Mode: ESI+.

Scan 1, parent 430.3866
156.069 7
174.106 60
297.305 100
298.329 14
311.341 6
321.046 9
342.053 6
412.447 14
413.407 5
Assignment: The ion is C25H52NO4+. A better scan would help confirm this. Retention 33.4 min.

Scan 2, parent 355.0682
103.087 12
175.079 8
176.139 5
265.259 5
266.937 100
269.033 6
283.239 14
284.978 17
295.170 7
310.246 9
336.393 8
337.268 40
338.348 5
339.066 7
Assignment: Reads as siloxane background ion. A better scan would help confirm this. (p = 0.93). Retention 33.8 min.

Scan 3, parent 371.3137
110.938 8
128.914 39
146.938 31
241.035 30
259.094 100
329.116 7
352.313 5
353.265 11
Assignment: The ion is C22H43O4+. A better scan would help confirm this. Much of the strong signal is not assigned to this ion. Retention 33.5 min.

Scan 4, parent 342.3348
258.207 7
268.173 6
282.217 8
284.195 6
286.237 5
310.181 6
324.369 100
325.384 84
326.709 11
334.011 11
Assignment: Best ion formula, uncertain: C21H44NO2+. Much of the strong signal is not assigned to this ion. Retention 32.9 min.

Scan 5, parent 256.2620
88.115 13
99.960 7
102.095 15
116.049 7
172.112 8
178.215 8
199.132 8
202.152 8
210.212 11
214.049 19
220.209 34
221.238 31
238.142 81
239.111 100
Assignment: Best ion formula, uncertain: C16H34NO+. A better scan would help confirm this. Much of the strong signal is not assigned to this ion. Retention 33.4 min.

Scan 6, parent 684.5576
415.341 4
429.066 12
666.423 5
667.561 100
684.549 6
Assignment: The ion is C36H78NO10+. A better scan would help confirm this. Retention 33.2 min.

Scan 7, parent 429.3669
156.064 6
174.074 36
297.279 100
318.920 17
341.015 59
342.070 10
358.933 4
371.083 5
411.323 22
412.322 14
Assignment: Reads as siloxane background ion. A better scan would help confirm this. (p = 0.93). Retention 33.7 min.

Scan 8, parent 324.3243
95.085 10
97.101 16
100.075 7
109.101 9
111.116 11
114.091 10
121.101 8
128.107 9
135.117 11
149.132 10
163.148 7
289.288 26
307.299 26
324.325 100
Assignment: Likely formula C21H41NO ([M+H]+, ion C21H42NO+). Class: Fatty Acyls. (p = 0.94). Retention 33.9 min.
Assigned peaks: m/z 95.085 C7H11+; m/z 97.101 C7H13+; m/z 100.075 C5H10NO+; m/z 109.101 C8H13+; m/z 111.116 C8H15+; m/z 114.091 C6H12NO+; m/z 121.101 C9H13+; m/z 128.107 C7H14NO+ (C14H28 lost); m/z 135.117 C10H15+ (C11H27NO lost); m/z 149.132 C11H17+ (C10H25NO lost); m/z 163.148 C12H19+ (C9H23NO lost); m/z 289.288 C21H37+ (H2O + NH3 lost); m/z 307.299 C21H39O+ (NH3 lost); m/z 324.325 precursor

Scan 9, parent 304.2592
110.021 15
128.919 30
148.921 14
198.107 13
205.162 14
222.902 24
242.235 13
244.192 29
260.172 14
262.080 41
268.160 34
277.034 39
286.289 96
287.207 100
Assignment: Best ion formula, uncertain: C18H35NNaO+. This ion alone may not settle the call. Much of the strong signal is not assigned to this ion. Retention 33.2 min.

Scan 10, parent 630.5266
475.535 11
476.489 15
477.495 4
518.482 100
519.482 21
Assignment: Reads as inorganic or metal-containing ion. A better scan would help confirm this. (p = 0.78). Retention 33.3 min.

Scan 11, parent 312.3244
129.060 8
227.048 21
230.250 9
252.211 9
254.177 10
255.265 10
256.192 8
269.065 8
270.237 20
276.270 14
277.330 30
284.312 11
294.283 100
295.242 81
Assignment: Best ion formula, uncertain: C20H42NO+. A better scan would help confirm this. Retention 33.0 min.

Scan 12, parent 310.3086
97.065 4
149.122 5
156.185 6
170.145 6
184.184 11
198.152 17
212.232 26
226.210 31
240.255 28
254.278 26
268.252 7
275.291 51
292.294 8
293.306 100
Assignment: Best ion formula, uncertain: C20H40NO+. Much of the strong signal is not assigned to this ion. Retention 33.1 min.

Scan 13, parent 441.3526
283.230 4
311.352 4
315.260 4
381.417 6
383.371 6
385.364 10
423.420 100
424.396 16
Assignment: Best ion formula, uncertain: C24H50NaO5+. This ion alone may not settle the call. Retention 33.3 min.

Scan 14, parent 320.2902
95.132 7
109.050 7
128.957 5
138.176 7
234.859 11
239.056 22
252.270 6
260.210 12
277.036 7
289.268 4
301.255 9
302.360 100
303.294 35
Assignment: Best ion formula, uncertain: C19H39NNaO+. This ion alone may not settle the call. Much of the strong signal is not assigned to this ion. Retention 33.4 min.

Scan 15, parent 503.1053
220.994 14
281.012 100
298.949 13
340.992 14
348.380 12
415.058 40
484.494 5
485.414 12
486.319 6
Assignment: Reads as siloxane background ion. A better scan would help confirm this. (p = 0.93). Retention 34.0 min.

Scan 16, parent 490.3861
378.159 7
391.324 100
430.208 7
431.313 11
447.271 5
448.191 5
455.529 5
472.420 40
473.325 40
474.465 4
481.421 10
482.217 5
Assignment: Best ion formula, uncertain: C30H52NO4+. Retention 32.7 min.

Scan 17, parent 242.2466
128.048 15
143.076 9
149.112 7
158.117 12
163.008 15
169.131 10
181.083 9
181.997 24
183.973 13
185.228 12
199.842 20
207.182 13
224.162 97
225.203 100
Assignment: Best ion formula, uncertain: C15H32NO+. A better scan would help confirm this. Much of the strong signal is not assigned to this ion. Retention 32.8 min.

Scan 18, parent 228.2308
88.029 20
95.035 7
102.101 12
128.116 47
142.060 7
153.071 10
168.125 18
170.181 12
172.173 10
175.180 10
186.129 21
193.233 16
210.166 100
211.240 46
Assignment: Best ion formula, uncertain: C14H30NO+. Much of the strong signal is not assigned to this ion. Retention 32.6 min.

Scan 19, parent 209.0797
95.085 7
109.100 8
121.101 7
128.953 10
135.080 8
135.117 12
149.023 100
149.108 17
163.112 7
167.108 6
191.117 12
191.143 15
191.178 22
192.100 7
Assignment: Best ion formula, uncertain: C11H13O4+. (p = 0.65). Retention 32.8 min.
Structure candidates for C11H12O4 [M+H]+, most likely first: 0.13 2-propoxycarbonylbenzoic acid, CCCOC(=O)c1ccccc1C(=O)O; 0.87 not listed
Assigned peaks: m/z 95.085 C7H11+ (C4H2O4 lost); m/z 109.100 C8H13+ (C3O4 lost); m/z 121.101 C9H13+ (C2O4 lost); m/z 135.080 C9H11O+ (C2H2O3 lost); m/z 149.023 C8H5O3+ (C3H8O lost)

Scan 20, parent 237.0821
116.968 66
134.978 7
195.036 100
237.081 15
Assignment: Likely calcium adduct ion: CaC8H21O3S+. (p = 0.93). Retention 33.8 min.

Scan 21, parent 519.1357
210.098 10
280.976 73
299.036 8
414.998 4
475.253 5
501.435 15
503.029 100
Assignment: Reads as siloxane background ion. A better scan would help confirm this. (p = 0.93). Retention 33.8 min.

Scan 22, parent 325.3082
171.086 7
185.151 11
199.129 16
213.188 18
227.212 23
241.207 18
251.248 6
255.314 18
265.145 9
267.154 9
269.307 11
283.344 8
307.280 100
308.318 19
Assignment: Best ion formula, uncertain: C21H41O2+. A better scan would help confirm this. Much of the strong signal is not assigned to this ion. Retention 32.9 min.

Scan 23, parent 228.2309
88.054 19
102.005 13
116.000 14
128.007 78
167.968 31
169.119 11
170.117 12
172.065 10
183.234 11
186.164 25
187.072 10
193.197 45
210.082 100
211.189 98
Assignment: Best ion formula, uncertain: C14H30NO+. A better scan would help confirm this. Much of the strong signal is not assigned to this ion. Retention 33.6 min.

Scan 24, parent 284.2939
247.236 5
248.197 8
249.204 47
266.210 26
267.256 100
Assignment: Best ion formula, uncertain: C18H38NO+. A better scan would help confirm this. Retention 33.3 min.

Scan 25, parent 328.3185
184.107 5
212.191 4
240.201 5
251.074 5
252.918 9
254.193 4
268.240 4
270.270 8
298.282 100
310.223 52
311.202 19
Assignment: Best ion formula, uncertain: C20H42NO2+. Much of the strong signal is not assigned to this ion. Retention 33.0 min.

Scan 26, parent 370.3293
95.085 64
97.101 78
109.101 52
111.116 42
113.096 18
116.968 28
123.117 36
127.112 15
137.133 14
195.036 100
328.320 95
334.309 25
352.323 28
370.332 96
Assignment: Likely formula C22H43NO3 ([M+H]+, ion C22H44NO3+). (p = 0.90). Retention 33.7 min.
Structure candidates for C22H43NO3 [M+H]+, most likely first: 0.19 2-acetamidoicosanoic acid, CCCCCCCCCCCCCCCCCCC(NC(C)=O)C(=O)O; 0.81 not listed
Assigned peaks: m/z 95.085 C7H11+; m/z 97.101 C7H13+; m/z 109.101 C8H13+; m/z 111.116 C8H15+; m/z 113.096 C7H13O+; m/z 123.117 C9H15+; m/z 127.112 C8H15O+; m/z 137.133 C10H17+; m/z 328.320 C20H42NO2+ (C2H2O lost); m/z 334.309 C22H40NO+ (2 H2O lost); m/z 370.332 precursor

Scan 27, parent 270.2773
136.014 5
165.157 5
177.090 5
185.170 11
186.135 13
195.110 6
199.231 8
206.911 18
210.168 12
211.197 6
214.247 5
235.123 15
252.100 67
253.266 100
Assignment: Best ion formula, uncertain: C17H36NO+. A better scan would help confirm this. Much of the strong signal is not assigned to this ion. Retention 33.5 min.

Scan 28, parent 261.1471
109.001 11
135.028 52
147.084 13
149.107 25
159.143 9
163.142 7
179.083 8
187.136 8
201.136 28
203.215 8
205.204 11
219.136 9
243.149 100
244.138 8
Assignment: The ion is C16H21O3+. A better scan would help confirm this. Much of the strong signal is not assigned to this ion. Retention 32.7 min.

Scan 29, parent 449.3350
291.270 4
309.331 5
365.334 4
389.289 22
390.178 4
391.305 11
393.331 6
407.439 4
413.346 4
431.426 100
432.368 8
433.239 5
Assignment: Best ion formula, uncertain: C26H45N2O4+. A better scan would help confirm this. Retention 33.5 min.

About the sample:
Sample origin: Homo sapiens
MS platform: LTQ Orbitrap Velos
Run details: time: 3 hours; method: lipidomics, positive mode; material: Calu-3 2B4 cells; treatment: MERS-CoV delta35 mutant infection
Data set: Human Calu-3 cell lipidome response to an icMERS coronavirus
